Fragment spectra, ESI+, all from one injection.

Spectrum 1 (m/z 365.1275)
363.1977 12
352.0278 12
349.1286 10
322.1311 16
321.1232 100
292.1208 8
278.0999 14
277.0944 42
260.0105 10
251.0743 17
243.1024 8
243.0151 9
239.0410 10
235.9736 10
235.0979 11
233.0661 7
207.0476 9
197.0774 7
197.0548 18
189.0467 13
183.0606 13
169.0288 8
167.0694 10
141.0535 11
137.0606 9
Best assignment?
Formula candidates: C16H21N4O4S+ (score 0.12, explains 82%). It comes off at 131 s.

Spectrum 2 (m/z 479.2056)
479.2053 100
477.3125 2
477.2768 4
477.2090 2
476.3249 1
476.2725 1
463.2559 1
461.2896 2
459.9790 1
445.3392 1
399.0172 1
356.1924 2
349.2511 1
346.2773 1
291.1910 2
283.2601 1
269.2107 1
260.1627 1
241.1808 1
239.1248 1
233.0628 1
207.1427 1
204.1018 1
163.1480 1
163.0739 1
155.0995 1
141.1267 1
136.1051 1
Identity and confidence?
Neutral losses: C12H20O10 to 155.0995. By mass alone: 163.1480 C12H19+. It comes off at 269 s.

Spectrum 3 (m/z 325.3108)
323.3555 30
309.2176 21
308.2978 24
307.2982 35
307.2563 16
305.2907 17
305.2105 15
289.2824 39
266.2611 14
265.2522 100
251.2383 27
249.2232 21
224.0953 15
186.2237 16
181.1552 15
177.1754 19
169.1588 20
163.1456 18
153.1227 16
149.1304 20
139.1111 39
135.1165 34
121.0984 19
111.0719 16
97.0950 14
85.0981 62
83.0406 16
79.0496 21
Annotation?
Best ion formula, uncertain: C21H41O2+. It comes off at 317 s.

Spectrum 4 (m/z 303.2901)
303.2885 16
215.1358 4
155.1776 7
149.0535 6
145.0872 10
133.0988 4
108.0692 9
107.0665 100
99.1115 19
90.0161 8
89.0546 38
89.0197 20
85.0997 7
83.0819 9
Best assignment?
By mass alone: 155.1776 C11H23+, 85.0997 C6H13+. It comes off at 322 s.

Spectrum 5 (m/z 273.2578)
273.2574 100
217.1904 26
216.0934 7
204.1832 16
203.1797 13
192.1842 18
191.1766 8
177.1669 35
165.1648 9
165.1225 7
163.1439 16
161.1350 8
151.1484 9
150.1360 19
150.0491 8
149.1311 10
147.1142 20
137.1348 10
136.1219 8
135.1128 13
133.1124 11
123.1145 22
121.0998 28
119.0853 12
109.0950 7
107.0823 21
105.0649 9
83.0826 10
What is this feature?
Ion formula C20H33+; adduct and structure open. Some main peaks are unassigned, so the spectrum may be mixed. It comes off at 323 s.

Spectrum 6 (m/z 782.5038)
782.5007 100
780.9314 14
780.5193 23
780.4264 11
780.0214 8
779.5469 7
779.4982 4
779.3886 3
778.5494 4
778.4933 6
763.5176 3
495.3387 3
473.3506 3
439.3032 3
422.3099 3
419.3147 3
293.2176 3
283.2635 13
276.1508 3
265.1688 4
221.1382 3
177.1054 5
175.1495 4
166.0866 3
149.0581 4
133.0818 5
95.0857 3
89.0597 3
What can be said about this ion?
By mass alone: 95.0857 C7H11+, 89.0597 C4H9O2+. It comes off at 324 s.

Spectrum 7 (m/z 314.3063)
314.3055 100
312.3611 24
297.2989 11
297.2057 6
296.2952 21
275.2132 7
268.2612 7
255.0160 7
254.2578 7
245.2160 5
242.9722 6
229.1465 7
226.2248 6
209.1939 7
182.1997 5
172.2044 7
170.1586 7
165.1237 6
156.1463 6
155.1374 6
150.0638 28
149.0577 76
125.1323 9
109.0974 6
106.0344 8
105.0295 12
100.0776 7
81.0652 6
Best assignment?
Best ion formula, uncertain: C19H40NO2+. It comes off at 325 s.

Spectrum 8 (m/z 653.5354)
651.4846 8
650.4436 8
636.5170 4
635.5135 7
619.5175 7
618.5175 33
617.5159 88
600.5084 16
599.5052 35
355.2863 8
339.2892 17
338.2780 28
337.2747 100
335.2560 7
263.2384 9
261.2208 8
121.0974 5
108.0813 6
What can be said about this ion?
Ion C39H73O7+, likely [M+H]+ of C39H72O7; structure open. Estimated probability 0.95. It comes off at 354 s.
Fragment ions: 261.2208 C18H29O+ | 263.2384 C18H31O+ | 335.2560 C21H35O3+ | 337.2747 C21H37O3+ | 339.2892 C21H39O3+ | 355.2863 C21H39O4+ | 599.5052 C39H67O4+ loss of 3 H2O | 617.5159 C39H69O5+ loss of 2 H2O

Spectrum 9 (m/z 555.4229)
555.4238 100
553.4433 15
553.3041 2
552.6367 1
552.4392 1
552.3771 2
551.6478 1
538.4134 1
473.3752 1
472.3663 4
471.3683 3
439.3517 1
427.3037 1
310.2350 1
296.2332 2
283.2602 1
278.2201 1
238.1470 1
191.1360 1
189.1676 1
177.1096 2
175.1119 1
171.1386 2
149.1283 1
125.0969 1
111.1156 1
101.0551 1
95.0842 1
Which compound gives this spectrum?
By mass alone: 125.0969 C8H13O+, 111.1156 C8H15+. It comes off at 370 s.

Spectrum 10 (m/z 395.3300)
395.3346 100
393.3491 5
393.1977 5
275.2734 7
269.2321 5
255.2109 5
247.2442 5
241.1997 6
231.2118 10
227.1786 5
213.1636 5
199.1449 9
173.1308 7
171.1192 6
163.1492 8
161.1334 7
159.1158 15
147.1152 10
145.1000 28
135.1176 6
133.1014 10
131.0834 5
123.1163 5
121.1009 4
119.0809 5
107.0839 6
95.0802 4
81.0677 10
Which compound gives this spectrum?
Formula candidates: C28H43O+ (score 0.72, explains 68%). Assuming C28H43O+: main product ions: 275.2734 C20H35+, 255.2109 C19H27+, 231.2118 C17H27+, 227.1786 C17H23+, 213.1636 C16H21+, 173.1308 C13H17+, 161.1334 C12H17+, 159.1158 C12H15+, 147.1152 C11H15+, 145.1000 C11H13+, 135.1176 C10H15+, 133.1014 C10H13+, 131.0834 C10H11+, 123.1163 C9H15+, 121.1009 C9H13+, 107.0839 C8H11+. It comes off at 380 s.

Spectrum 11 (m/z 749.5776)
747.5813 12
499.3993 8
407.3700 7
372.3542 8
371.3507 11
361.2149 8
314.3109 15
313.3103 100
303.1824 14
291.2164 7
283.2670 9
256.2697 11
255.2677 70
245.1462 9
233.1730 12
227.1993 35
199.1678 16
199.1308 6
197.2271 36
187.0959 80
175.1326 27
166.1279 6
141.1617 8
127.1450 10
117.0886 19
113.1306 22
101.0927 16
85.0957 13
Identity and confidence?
By mass alone: 141.1617 C10H21+, 113.1306 C8H17+. It comes off at 389 s.

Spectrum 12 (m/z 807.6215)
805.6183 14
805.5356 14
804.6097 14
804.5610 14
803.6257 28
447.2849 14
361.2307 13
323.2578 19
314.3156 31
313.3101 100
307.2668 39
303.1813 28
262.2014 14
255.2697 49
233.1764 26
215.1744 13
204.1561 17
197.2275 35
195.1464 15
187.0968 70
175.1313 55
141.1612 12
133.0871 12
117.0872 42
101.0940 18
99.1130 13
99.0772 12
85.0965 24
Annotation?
Best ion formula, uncertain: C43H88N2O9P+. Another ion of the same compound would help confirm this. Estimated probability 0.54. It comes off at 399 s.
Fragment ions: 101.0940 C6H13O+ | 175.1313 C9H19O3+ | 195.1464 C11H19N2O+ | 197.2275 C14H29+ | 215.1744 C11H23N2O2+ | 255.2697 C17H35O+ | 262.2014 C13H28NO4+ | 313.3101 C20H41O2+

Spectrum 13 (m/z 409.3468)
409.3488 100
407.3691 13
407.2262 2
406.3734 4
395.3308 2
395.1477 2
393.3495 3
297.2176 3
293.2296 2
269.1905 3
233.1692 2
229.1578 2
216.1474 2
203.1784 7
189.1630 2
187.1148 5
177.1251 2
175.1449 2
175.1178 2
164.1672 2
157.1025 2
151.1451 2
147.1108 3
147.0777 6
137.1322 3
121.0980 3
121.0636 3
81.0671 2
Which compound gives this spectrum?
By mass alone: 147.1108 C6H15N2O2+, 137.1322 C10H17+. It comes off at 405 s.

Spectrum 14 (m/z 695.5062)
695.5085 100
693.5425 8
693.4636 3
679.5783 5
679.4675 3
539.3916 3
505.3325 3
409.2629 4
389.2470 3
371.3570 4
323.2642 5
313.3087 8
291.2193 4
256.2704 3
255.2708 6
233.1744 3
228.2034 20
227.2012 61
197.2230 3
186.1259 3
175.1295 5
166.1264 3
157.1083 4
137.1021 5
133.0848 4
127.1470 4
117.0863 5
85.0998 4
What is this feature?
By mass alone: 127.1470 C9H19+, 85.0998 C6H13+. It comes off at 411 s.

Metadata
Sample origin: Homo sapiens
Acquired on: maXis
Sample: material: skin; clinical group: healthy
Study: DrugMetabolism
